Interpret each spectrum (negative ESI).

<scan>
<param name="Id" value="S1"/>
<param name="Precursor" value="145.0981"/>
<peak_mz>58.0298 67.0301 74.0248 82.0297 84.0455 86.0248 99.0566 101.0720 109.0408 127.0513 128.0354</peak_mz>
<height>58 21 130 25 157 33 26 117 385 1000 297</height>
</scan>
Ion C6H13N2O2-, likely [M-H]- of C6H14N2O2; structure open. Much of the strong signal is not assigned to this ion. The spectrum may be mixed. Retention 278 s. Collision energy 30.

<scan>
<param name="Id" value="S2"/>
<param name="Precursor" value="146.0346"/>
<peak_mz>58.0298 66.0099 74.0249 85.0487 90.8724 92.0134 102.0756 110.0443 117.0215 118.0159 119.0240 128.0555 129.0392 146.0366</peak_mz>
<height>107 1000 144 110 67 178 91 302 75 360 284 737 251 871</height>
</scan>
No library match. No confident formula. By mass alone: 74.0249 C2H4NO2-. The spectrum may be mixed. Retention 278 s. Collision energy 40.

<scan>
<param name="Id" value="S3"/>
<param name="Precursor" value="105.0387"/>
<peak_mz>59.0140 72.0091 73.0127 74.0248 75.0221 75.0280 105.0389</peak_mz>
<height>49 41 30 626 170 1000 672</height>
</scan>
The ion is C3H6NO3-. The selected precursor is its M+1 isotope peak. Retention 279 s. Collision energy 40.

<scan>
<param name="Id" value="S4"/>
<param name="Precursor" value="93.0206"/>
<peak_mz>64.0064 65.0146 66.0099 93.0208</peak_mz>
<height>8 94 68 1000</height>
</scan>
Ion C3HN4-, likely [M-H]- of C3H2N4; structure open. Retention 281 s. Collision energy 40.

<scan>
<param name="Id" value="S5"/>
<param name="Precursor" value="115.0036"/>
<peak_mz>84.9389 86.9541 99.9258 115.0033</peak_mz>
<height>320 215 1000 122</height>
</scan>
Ion C4H3O4-, likely [M-H]- of C4H4O4; structure open. The spectrum may be mixed. Retention 282 s. Collision energy 10.

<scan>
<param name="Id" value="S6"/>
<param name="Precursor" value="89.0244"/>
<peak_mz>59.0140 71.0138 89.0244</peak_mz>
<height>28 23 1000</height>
<annotation>"C2H3O2-" "C3H3O2-" "precursor"</annotation>
</scan>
[M-H]- of C3H6O3; a weak lead is Glyceraldehyde, O=CC(O)CO or something close to it. Retention 284 s. Collision energy 30.
Chance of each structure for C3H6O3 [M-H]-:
  Lactic acid, CC(O)C(=O)O (30%)
  Glyceraldehyde, O=CC(O)CO (23%)
  not listed (47%)

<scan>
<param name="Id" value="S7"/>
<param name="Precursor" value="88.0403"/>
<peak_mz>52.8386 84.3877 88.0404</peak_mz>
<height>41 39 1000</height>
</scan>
The ion is C3H6NO2-. This scan alone may not settle the call. Retention 284 s. Collision energy 40.

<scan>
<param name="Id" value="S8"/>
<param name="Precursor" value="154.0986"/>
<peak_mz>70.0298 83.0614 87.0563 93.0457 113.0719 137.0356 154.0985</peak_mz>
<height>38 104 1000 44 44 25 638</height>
<annotation>"" "C4H7N2-" "C3H7N2O-" "C5H5N2-" "C5H9N2O-" "" "precursor"</annotation>
</scan>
Tentatively 2-amino-N-(3-cyanopropyl)propanamide, CC(N)C(=O)NCCCC#N (C7H13N3O, [M-H]-). Retention 285 s. Collision energy 40.
Chance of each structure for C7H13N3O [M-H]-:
  2-amino-N-(3-cyanopropyl)propanamide, CC(N)C(=O)NCCCC#N (50%)
  not listed (50%)

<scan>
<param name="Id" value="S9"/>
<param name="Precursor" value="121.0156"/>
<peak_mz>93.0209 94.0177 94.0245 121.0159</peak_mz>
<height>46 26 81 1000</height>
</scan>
Tentative composition C4HN4O-. Retention 288 s. Collision energy 40.

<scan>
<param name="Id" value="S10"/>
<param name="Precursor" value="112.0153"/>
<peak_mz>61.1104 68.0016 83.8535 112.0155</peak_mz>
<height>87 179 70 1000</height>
<annotation>"" "C2N2O-•" "" "precursor"</annotation>
</scan>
Ion C3H2N3O2-, likely [M-H]- of C3H3N3O2; structure open. This scan alone may not settle the call. The spectrum may be mixed. Retention 290 s. Collision energy 40.

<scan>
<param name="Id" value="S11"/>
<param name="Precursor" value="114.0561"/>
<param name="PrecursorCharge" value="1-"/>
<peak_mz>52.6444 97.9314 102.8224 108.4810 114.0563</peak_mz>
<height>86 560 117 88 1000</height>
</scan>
Tentative composition C5H8NO2-. This scan alone may not settle the call. Retention 292 s. Collision energy 40.

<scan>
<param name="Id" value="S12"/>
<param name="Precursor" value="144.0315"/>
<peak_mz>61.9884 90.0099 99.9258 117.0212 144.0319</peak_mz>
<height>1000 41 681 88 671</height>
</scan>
Tentative composition C6H2N5-. Much of the strong signal is not assigned to this ion. The spectrum may be mixed. Retention 292 s. Collision energy 40.

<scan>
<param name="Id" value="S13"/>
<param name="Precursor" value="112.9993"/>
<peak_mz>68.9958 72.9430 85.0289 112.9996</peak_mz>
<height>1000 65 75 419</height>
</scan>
Ion C3HN2O3-, likely [M-H]- of C3H2N2O3; structure open. Much of the strong signal is not assigned to this ion. The spectrum may be mixed. Retention 293 s. Collision energy 40.

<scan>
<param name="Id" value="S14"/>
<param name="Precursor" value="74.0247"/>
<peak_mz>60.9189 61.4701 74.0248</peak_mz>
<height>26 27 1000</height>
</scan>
The ion is C2H4NO2-. May be an in-source fragment. Retention 294 s. Collision energy 20.

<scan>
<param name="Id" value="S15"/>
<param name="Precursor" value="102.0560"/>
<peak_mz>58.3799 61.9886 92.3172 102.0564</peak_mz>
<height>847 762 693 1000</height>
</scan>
The ion is C4H8NO2-. May be an in-source fragment. Much of the strong signal is not assigned to this ion. The spectrum may be mixed. Retention 294 s. Collision energy 50.

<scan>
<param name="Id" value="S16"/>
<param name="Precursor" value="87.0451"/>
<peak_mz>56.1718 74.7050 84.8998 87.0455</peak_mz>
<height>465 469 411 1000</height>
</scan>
The ion is C4H7O2-. May be an in-source fragment. Retention 298 s. Collision energy 30.

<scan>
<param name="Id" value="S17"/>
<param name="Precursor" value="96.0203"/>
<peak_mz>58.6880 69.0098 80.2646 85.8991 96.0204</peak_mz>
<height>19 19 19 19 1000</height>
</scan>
The ion is C3H2N3O-. This scan alone may not settle the call. Retention 299 s. Collision energy 40.

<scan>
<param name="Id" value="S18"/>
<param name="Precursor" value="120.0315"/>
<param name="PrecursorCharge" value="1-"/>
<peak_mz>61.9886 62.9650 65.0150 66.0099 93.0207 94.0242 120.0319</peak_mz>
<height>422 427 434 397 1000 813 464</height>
<annotation>"" "" "C3HN2-" "" "" "" "precursor"</annotation>
</scan>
Tentative composition C4H2N5-. Retention 302 s. Collision energy 40.

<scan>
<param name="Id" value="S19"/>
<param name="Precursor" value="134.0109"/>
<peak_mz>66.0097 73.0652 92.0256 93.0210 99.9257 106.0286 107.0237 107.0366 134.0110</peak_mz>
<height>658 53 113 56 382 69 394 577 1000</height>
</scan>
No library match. No confident formula. The spectrum may be mixed. Retention 313 s. Collision energy 40.

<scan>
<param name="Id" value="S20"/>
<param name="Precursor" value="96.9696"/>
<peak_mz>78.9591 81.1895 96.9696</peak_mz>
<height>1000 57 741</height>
<annotation>"O3P-" "" "precursor"</annotation>
</scan>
The ion is H2O4P-. May be an in-source fragment. Retention 317 s. Collision energy 30.

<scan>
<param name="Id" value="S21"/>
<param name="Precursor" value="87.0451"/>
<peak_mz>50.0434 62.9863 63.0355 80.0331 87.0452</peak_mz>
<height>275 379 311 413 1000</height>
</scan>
Tentative composition C4H7O2-. Much of the strong signal is not assigned to this ion. The spectrum may be mixed. Retention 317 s. Collision energy 30.

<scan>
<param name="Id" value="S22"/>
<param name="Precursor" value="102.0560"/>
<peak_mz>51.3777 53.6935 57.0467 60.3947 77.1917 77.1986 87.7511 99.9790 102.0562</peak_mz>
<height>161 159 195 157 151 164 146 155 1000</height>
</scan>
The ion is C4H8NO2-. This scan alone may not settle the call. Much of the strong signal is not assigned to this ion. Retention 318 s. Collision energy 50.

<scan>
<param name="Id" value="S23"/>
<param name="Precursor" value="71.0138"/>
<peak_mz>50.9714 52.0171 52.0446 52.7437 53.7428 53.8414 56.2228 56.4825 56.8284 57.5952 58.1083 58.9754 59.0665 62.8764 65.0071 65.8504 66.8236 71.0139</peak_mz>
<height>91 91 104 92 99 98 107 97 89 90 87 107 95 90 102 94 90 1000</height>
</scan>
Tentative composition C3H3O2-. Retention 319 s. Collision energy 30.

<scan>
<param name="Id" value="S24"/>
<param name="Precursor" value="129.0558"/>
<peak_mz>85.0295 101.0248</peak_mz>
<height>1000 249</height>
<annotation>"C4H5O2-" "C4H5O3-"</annotation>
</scan>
The ion is C6H9O3-. This scan alone may not settle the call. The spectrum may be mixed. Retention 319 s. Collision energy 30.

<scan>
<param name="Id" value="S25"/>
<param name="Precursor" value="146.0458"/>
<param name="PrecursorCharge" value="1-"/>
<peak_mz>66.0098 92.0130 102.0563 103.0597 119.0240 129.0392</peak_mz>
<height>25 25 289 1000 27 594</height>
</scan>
The ion is C5H8NO4-. Much of the strong signal is not assigned to this ion. Retention 319 s. Collision energy 40.

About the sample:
Acquired on: Thermo Orbitrap Exploris 120
Preparation in this study: Cells extracted with cold 80% methanol, sonicated, dried under nitrogen and reconstituted. HILIC ( Atlantis Premier BEH Z-HILIC) on Orbitrap Exploris 120, negative ESI, m/z 70-1050, MS2 HCD.
Run type: pooled QC
Sample: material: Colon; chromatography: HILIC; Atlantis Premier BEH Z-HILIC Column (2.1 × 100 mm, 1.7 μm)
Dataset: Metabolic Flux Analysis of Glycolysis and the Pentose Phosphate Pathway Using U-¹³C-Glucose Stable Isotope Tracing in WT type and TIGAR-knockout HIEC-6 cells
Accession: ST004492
